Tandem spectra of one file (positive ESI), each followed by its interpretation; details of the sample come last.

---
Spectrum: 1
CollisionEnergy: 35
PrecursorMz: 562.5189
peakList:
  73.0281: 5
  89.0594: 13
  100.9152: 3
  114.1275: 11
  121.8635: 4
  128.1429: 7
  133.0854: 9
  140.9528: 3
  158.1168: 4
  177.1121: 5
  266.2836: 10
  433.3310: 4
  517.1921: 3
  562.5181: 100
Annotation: Ion formula C36H68NO3+; adduct and structure open. A better scan would help confirm this. The spectrum may be mixed. Eluted at 306 s.
Peak assignments: 562.5181 C36H68NO3+ precursor | 266.2836 C18H36N+ | 158.1168 C8H16NO2+ | 128.1429 C8H18N+ | 114.1275 C7H16N+ | 73.0281 C3H5O2+

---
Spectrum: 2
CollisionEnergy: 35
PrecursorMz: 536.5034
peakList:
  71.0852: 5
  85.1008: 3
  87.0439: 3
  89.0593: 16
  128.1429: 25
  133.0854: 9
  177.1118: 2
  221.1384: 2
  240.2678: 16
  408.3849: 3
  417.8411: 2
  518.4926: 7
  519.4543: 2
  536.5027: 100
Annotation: Best ion formula, uncertain: C34H66NO3+. This spectrum alone may not be enough to confirm it. Eluted at 306 s.
Peak assignments: 536.5027 C34H66NO3+ precursor | 518.4926 C34H64NO2+ | 240.2678 C16H34N+ | 128.1429 C8H18N+ | 87.0439 C4H7O2+ | 85.1008 C6H13+ | 71.0852 C5H11+

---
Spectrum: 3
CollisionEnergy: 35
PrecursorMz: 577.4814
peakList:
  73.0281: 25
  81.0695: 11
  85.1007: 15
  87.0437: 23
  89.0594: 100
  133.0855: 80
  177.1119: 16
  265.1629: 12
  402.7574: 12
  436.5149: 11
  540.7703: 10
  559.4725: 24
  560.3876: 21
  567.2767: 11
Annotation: Best ion formula, uncertain: C36H65O5+. A better scan would help confirm this. The spectrum may be mixed. Eluted at 306 s.
Peak assignments: 559.4725 C36H63O4+ | 87.0437 C4H7O2+ | 85.1007 C6H13+ | 81.0695 C6H9+ | 73.0281 C3H5O2+

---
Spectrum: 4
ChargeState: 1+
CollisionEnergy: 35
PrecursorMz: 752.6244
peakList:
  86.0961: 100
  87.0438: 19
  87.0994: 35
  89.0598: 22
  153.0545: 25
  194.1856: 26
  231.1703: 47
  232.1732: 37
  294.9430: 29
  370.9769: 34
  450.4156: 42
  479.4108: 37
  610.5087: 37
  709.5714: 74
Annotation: Fragments with one fitting formula: 153.0545 C8H9O3+, 89.0598 C4H9O2+, 87.0438 C4H7O2+, 86.0961 C5H12N+. Eluted at 306 s.

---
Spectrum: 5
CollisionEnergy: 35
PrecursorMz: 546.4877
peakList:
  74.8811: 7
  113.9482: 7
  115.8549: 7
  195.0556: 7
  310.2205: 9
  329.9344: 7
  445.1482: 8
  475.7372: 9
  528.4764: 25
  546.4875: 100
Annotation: Best ion formula, uncertain: C35H64NO3+. Eluted at 306 s.

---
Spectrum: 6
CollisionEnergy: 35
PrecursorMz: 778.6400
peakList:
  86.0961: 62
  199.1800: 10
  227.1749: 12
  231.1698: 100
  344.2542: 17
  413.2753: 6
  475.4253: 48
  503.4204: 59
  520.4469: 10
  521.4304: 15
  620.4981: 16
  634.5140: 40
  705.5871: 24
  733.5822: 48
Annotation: Mass differences fit C2H7N to 733.5822. Fragments with one fitting formula: 86.0961 C5H12N+. Eluted at 307 s.

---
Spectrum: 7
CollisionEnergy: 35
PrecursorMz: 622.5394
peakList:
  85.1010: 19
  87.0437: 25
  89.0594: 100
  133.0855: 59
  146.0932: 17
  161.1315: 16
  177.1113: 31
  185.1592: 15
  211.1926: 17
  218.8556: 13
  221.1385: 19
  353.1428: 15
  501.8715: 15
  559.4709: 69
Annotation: Fragments with one fitting formula: 161.1315 C12H17+, 89.0594 C4H9O2+, 87.0437 C4H7O2+, 85.1010 C6H13+. The spectrum may be mixed. Eluted at 307 s.

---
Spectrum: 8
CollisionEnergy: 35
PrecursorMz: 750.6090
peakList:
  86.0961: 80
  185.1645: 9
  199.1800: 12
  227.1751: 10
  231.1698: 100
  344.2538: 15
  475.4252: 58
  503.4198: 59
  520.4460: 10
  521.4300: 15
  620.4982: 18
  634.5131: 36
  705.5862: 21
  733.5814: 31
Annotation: Mass differences fit NH3 to 733.5814, CH3NO to 705.5862. Fragments with one fitting formula: 86.0961 C5H12N+. Eluted at 307 s.

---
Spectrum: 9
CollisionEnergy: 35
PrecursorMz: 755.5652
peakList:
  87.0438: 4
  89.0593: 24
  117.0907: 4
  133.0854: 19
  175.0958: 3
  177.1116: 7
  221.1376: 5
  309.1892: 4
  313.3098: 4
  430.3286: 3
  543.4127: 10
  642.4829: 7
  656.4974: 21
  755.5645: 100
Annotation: Fragments with one fitting formula: 117.0907 C6H13O2+, 89.0593 C4H9O2+, 87.0438 C4H7O2+. The spectrum may be mixed. Eluted at 308 s.

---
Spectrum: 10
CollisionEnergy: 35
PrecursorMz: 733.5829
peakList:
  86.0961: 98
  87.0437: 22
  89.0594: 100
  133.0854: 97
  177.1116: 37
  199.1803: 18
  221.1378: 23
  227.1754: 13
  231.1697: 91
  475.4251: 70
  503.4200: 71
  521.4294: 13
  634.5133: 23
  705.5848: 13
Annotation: Fragments with one fitting formula: 89.0594 C4H9O2+, 87.0437 C4H7O2+, 86.0961 C5H12N+. The spectrum may be mixed. Eluted at 308 s.

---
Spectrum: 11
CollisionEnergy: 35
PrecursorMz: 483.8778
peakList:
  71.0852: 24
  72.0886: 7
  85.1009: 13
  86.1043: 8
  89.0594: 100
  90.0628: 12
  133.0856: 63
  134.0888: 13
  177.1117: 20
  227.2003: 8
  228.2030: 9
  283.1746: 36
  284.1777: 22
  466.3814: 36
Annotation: Fragments with one fitting formula: 89.0594 C4H9O2+, 85.1009 C6H13+, 71.0852 C5H11+. The spectrum may be mixed. Eluted at 308 s.

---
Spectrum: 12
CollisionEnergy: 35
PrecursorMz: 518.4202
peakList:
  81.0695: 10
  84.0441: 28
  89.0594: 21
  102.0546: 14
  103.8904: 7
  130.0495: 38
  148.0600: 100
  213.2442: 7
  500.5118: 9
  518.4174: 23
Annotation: [M+H]+ of C32H55NO4; best candidate, uncertain: CC(C)CCCC(C)C1CCC2C3CCC4CC(NC(CCC(=O)O)C(=O)O)CCC4(C)C3CCC12C. Class: Steroids and steroid derivatives. The spectrum may be mixed. Eluted at 308 s.
Candidates for C32H55NO4 [M+H]+, with the chance of each: CC(C)CCCC(C)C1CCC2C3CCC4CC(NC(CCC(=O)O)C(=O)O)CCC4(C)C3CCC12C, p=61% | something else, p=39%
Peak assignments: 518.4174 C32H56NO4+ precursor | 148.0600 C5H10NO4+ | 130.0495 C5H8NO3+ | 102.0546 C4H8NO2+ | 84.0441 C4H6NO+ | 81.0695 C6H9+

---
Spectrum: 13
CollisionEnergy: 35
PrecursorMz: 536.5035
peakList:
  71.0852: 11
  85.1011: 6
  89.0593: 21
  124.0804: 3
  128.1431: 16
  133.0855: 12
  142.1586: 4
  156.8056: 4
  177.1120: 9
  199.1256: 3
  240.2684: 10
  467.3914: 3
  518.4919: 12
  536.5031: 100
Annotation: Best ion formula, uncertain: C34H66NO3+. This spectrum alone may not be enough to confirm it. The spectrum may be mixed. Eluted at 309 s.
Peak assignments: 536.5031 C34H66NO3+ precursor | 518.4919 C34H64NO2+ | 240.2684 C16H34N+ | 142.1586 C9H20N+ | 128.1431 C8H18N+ | 85.1011 C6H13+ | 71.0852 C5H11+

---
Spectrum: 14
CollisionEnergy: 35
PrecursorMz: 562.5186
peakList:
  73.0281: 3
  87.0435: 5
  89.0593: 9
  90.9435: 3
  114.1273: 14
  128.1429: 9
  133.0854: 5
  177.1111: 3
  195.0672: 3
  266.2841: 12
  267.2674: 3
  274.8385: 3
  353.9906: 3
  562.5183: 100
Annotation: Ion formula C36H68NO3+; adduct and structure open. A better scan would help confirm this. The spectrum may be mixed. Eluted at 309 s.
Peak assignments: 562.5183 C36H68NO3+ precursor | 267.2674 C18H35O+ | 266.2841 C18H36N+ | 128.1429 C8H18N+ | 114.1273 C7H16N+ | 87.0435 C4H7O2+ | 73.0281 C3H5O2+

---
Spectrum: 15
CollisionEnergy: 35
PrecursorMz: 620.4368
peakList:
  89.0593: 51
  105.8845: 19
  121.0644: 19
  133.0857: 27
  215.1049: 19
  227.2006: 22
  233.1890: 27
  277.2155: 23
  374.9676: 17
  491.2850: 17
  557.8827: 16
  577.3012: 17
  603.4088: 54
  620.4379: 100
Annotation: Best ion formula, uncertain: C32H62NO10+. Eluted at 310 s.
Peak assignments: 620.4379 C32H62NO10+ precursor | 603.4088 C32H59O10+ | 491.2850 C24H43O10+ | 277.2155 C18H29O2+ | 233.1890 C16H25O+ | 227.2006 C14H27O2+ | 121.0644 C8H9O+ | 89.0593 C4H9O2+

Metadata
Source: Homo sapiens
Mass spectrometer: Obitrap ID-X Tribrid
Sample: material: tibial bone; time: 219 days post-mortem; decomposition stage: Skeletonised; clinical group: deceased body donor; method: reversed-phase C18, positive ESI, lipidomics
Study: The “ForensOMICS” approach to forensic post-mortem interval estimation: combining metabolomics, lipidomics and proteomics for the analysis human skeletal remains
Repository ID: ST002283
